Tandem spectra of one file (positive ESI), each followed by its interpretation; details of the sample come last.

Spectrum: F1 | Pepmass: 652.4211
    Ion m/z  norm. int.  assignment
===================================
   652.4170          85 precursor
   650.4841          48
   650.4381          42
   649.4370         110
   649.3800          47
   622.3859          36
   609.3715          41
   586.3601          40
   540.3129          35
   534.3575          43 C27H53NO7P+
   475.7969          38
   439.2690          37
   431.3039          40
   366.1417          69
   365.1318          56
   351.1718          56 C19H28O4P+
   342.2601          36
   337.1059          44
   313.1787          37
   246.1527          36
   245.7255          48
   233.1516          36
   232.1265          42
   229.1280          35
   221.1148          52
   185.0759         148
   184.0734         999 C5H15NO4P+
   183.0862          36
   166.0602          84
   157.1009          39
   155.1419          38
   124.9984         118
   101.9360          35
    75.9767          47
Result: Tentatively the lipid PS 26:0 (C32H62NO10P, [M+H]+). This scan alone may not settle the call. RT = 359 s

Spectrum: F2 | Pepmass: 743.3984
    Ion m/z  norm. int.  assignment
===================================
   741.3994          60
   740.4556          60
   739.9757          60
   739.4851          64
   686.3793          53
   583.3640          54 C28H56O10P+
   537.2961          69
   486.3758          68
   485.4207          66 C29H57O5+
   485.3704         111
   484.3701         332
   483.3653         999 C28H51O6+
   429.2785          59 C23H42O5P+
   404.2879         115
   403.2838         251 C25H39O4+
   401.2242          53
   365.1342         110
   351.2238          54
   335.1934          60
   313.2698         175
   287.1870          53 C15H27O5+
   261.0301          53 C13H10O4P+
   240.9919          55
   239.2343          93
   227.1259         173
   189.1185          95
   171.1030         270
   165.1505          53
   156.9377          60
   155.0103          82  C3H8O5P+
   153.0901          80  C9H13O2+
   125.0970         158   C8H13O+
   111.0445          60   C6H7O2+
   109.1008          57    C8H13+
   107.0852          72    C8H11+
    97.1010         177    C7H13+
Result: Likely the lipid PI 25:1;O2 (C34H63O15P, [M+H]+). RT = 361 s

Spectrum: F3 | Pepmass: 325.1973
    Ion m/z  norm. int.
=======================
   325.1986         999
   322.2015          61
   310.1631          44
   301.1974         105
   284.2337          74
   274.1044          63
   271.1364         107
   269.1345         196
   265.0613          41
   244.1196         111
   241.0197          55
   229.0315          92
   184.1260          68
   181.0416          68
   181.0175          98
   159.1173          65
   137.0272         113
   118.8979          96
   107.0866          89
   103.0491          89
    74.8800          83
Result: Precursor loses C4H8 to 269.1345. Fragments with one fitting formula: 159.1173 C12H15+, 103.0491 C3H7N2O2+. RT = 381 s

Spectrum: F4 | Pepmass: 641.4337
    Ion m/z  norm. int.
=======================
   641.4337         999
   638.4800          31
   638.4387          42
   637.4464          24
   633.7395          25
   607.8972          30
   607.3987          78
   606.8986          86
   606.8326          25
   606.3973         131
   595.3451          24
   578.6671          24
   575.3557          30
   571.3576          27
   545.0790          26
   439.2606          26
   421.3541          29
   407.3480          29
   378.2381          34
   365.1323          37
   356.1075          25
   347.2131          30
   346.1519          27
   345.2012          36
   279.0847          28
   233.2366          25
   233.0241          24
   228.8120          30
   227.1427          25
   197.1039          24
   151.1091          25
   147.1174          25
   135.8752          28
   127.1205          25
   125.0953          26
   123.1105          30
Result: Precursor loses H2O + NH3 to 606.3973. Fragments with one fitting formula: 147.1174 C11H15+. RT = 425 s

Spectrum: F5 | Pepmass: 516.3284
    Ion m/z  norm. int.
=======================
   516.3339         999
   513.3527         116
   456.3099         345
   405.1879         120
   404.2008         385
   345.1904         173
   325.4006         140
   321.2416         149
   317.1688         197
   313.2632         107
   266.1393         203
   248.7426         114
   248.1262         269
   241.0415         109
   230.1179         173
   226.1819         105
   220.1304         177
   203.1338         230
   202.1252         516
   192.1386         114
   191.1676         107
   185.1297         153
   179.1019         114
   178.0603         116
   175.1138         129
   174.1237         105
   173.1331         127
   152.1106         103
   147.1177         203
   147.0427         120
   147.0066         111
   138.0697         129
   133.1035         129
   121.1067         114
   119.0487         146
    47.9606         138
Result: Fragments with one fitting formula: 173.1331 C13H17+, 147.1177 C11H15+. RT = 428 s

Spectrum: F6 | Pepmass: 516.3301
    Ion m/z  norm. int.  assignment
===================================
   516.3298         999 precursor
   513.3536          52
   458.3116          65
   457.3011          94
   456.3612          56
   456.3068         200 C26H43NNaO4+
   405.2049          72
   404.2065         207 C20H31NNaO6+
   400.2426          64
   344.1847         182 C18H27NNaO4+
   267.1373          85
   266.1348         266 C12H21NNaO4+
   249.1315          62
   248.1283         327 C14H18NO3+
   230.1223         154
   220.1342         113 C13H18NO2+
   214.1628          49
   202.1198         260 C11H17NNaO+
   194.1282          53
   192.2157          67
   192.1439          49
   178.1372          49
   176.1173          85
   175.1116         233  C12H15O+
   174.1261          85 C10H17NNa+
   172.1925          67
   169.0937          55
   159.0872          50
   157.0985          69
   147.1171          49   C11H15+
   146.1014          65
   119.0490          83    C8H7O+
   110.0660          49
   109.0794          53
   107.0866          52
   105.0699          55     C8H9+
Result: Ion C28H47NNaO6+, likely [M+Na]+ of C28H47NO6; structure open. This scan alone may not settle the call. RT = 429 s

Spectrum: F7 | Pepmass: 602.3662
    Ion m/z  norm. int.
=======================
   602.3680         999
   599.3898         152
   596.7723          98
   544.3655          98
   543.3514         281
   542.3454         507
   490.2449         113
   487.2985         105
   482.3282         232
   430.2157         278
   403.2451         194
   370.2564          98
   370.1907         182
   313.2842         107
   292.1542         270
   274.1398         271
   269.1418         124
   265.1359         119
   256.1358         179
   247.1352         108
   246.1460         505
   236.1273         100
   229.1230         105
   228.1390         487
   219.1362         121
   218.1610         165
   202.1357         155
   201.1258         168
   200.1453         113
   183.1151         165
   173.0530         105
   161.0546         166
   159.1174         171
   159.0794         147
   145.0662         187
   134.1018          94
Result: Precursor loses C2H4O2 to 542.3454. Fragments with one fitting formula: 159.1174 C12H15+. RT = 429 s

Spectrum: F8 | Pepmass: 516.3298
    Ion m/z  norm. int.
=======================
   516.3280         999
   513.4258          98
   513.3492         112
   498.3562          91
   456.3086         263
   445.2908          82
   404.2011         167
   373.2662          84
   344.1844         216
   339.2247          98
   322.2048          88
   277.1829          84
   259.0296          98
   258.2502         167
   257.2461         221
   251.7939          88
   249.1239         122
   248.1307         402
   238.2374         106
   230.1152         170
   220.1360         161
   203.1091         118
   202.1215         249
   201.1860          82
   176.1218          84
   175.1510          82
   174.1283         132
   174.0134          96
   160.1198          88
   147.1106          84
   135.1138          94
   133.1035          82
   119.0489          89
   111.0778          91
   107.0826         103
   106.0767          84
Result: Tentative composition C28H47NNaO6+. RT = 431 s

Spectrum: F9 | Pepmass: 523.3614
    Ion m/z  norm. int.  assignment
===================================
   523.3611         999 precursor
   521.3474         147
   521.2723          39
   465.3072          38
   407.4084          29
   395.1802          34
   372.9512          29
   372.1951          29
   358.7354          31
   314.2766          64
   313.2747         215 C19H37O3+
   311.2148          32
   271.0713          34
   267.1209          65
   265.1020          39
   257.2485          48 C16H33O2+
   255.2067          29
   233.1760          33 C12H25O4+
   211.0947         328 C9H16NaO4+
   210.0839          35
   209.0757          63
   190.9251          32
   189.1598          29
   185.1313          32   C14H17+
   177.0588          31
   167.0907          28  C6H15O5+
   149.1383          29
   133.1058          28
   133.0645          28    C9H9O+
   129.0650          29
   123.1231          43
   121.0667          28
   119.0879          34
   113.0758          37
   110.0285          28
    99.9602          29
Result: Tentative composition C28H52NaO7+. RT = 435 s

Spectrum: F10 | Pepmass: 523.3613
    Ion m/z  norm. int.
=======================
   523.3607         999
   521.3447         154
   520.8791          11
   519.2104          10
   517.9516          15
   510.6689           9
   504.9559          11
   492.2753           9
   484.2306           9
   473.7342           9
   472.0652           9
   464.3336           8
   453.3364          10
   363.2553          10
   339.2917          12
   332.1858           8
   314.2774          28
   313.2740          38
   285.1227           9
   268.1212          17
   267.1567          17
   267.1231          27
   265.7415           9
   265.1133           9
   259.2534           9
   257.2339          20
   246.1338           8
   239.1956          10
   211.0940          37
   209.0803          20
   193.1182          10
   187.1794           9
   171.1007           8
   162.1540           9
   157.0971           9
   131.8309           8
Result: Composition C28H52NaO7+; not identified further. This scan alone may not settle the call. RT = 437 s

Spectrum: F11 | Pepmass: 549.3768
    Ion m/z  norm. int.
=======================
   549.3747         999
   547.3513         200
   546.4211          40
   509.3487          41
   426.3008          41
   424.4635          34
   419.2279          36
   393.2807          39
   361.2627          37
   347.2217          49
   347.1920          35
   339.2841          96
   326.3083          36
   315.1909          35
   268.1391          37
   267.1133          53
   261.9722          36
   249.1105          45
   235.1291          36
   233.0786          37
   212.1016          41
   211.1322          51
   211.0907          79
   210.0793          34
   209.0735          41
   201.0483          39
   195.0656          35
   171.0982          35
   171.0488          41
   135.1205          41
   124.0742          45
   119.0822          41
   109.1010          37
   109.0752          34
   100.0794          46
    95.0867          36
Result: Fragments with one fitting formula: 109.1010 C8H13+, 109.0752 C6H9N2+. RT = 440 s

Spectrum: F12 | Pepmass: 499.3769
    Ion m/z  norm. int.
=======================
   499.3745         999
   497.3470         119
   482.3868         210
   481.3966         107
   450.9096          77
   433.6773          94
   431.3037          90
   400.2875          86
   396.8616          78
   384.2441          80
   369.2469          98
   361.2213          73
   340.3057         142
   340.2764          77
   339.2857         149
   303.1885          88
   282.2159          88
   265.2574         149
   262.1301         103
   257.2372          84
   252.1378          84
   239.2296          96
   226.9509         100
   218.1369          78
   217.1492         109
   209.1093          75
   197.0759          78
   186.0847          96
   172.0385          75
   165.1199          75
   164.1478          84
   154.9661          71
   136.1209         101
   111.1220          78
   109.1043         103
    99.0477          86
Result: Tentative composition C30H52NaO4+. This scan alone may not settle the call. RT = 445 s

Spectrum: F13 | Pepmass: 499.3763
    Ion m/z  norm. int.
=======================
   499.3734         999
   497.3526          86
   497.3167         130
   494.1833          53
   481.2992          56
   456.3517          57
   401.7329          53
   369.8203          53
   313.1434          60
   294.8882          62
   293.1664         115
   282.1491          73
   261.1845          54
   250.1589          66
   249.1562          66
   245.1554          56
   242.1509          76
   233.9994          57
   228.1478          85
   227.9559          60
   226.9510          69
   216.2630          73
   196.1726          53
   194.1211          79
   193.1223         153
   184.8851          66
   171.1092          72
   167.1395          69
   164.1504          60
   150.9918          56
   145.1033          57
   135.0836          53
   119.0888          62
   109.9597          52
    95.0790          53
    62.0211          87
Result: Tentative composition C30H52NaO4+. This scan alone may not settle the call. RT = 451 s

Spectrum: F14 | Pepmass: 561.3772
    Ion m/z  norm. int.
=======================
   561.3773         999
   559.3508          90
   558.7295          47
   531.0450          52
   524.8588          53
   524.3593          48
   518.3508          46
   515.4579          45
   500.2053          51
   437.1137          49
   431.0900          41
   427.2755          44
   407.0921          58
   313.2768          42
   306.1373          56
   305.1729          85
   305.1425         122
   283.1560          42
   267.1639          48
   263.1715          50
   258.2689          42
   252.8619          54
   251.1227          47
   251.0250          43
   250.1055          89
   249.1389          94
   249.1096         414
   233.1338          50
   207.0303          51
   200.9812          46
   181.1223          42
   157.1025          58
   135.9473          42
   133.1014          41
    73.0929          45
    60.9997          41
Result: Fragments with one fitting formula: 133.1014 C10H13+. RT = 454 s

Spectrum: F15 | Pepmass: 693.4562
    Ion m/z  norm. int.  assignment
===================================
   693.4560         999 precursor
   691.5092         138
   689.4859          15
   664.9406          31
   664.4359          49
   580.7981          14
   513.3197          14
   506.3567          68
   505.3507         180
   484.3640          17
   483.3730          42
   438.2202          27
   437.2140         119 C21H34NaO8+
   415.2399          21
   401.2290          15 C22H34NaO5+
   394.2915          15
   381.1908          25 C20H29O7+
   379.1788          22
   366.4481          18
   353.2345          21
   277.1451          15 C16H21O4+
   251.1312          17
   239.2387          16
   228.1336          18
   227.1293          80
   226.9424          21
   211.0946         105 C9H16NaO4+
   209.0768          18
   193.0830          20 C9H14NaO3+
   172.1047          24
   171.1039          32
   125.0965          59   C8H13O+
   109.1068          13
   107.0858          20    C8H11+
    97.1018          50    C7H13+
    95.0863          23    C7H11+
Result: Tentative composition C37H66NaO10+. RT = 458 s

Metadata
Organism listed for the study: Homo sapiens
MS platform: maXis
Preparation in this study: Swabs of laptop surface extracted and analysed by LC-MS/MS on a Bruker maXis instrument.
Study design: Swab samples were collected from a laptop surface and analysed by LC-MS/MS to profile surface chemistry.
Setting: laptop surface
Material: laptop surface swab
Data set: laptop v3
Keywords: Laptop
